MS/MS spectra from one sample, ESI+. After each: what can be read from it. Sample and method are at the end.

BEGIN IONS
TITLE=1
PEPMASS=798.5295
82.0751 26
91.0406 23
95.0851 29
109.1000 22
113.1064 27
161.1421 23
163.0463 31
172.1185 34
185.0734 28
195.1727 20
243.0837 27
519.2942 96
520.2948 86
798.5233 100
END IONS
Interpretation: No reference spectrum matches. No confident formula. Small ions: 172.1185 C6H14N5O+, 113.1064 C6H13N2+, 95.0851 C7H11+. Elutes at 23.7 min.

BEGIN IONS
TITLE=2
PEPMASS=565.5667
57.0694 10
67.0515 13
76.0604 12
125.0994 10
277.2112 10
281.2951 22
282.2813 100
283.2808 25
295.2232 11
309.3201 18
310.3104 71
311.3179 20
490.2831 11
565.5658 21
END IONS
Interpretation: Tentative composition C36H73N2O2+. This spectrum alone may not be enough to confirm it. Elutes at 25.2 min.

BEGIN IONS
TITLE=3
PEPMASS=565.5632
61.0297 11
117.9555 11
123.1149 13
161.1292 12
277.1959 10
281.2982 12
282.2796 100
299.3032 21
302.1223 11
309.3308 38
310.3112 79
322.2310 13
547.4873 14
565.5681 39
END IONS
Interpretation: Tentative composition C36H73N2O2+. This scan alone may not settle the call. Elutes at 25.7 min.

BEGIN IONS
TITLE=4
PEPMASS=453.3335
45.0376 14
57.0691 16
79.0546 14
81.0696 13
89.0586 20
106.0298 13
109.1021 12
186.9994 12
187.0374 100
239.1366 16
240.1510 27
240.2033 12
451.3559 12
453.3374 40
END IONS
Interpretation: Tentative composition C28H46NaO3+. Another ion of the same compound would help confirm this. Elutes at 26.1 min.

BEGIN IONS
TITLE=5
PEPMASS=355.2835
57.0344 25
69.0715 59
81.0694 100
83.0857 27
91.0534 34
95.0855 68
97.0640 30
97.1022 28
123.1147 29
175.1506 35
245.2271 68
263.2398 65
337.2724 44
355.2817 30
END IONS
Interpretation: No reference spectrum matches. No confident formula. Losses from the precursor: H2O to 337.2724. Small ions: 95.0855 C7H11+, 91.0534 C7H7+, 83.0857 C6H11+, 81.0694 C6H9+. Possible markers: 91.0534 (benzyl or tropylium). Elutes at 22.6 min.

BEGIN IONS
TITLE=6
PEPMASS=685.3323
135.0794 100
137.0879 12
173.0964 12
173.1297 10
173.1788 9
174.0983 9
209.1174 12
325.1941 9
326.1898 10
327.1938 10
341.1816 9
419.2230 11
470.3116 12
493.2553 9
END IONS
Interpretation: Tentative composition C37H45N6O7+. Elutes at 18.1 min.
Peak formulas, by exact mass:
m/z 135.0794 C9H11O+
m/z 173.0964 C12H13O+
m/z 174.0983 C5H12N5O2+
m/z 209.1174 C12H17O3+
m/z 325.1941 C25H25+
m/z 327.1938 C21H27O3+
m/z 341.1816 C15H25N4O5+

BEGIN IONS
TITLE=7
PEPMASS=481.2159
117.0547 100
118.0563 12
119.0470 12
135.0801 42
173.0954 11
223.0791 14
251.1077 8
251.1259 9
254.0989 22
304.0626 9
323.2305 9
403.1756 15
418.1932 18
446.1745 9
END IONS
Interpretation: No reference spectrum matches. No confident formula. Small ions: 135.0801 C9H11O+, 117.0547 C5H9O3+. Elutes at 16.4 min.

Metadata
Organism or sample type: Nepenthes x ventrata
Acquired on: Bruker Daltonics maXis series
Sample: method: concentrated injection, positive mode; material: pitcher tissue; treatment: fed Drosophila melanogaster; time: 72 h; extract: polar (methanol buffer)
Title: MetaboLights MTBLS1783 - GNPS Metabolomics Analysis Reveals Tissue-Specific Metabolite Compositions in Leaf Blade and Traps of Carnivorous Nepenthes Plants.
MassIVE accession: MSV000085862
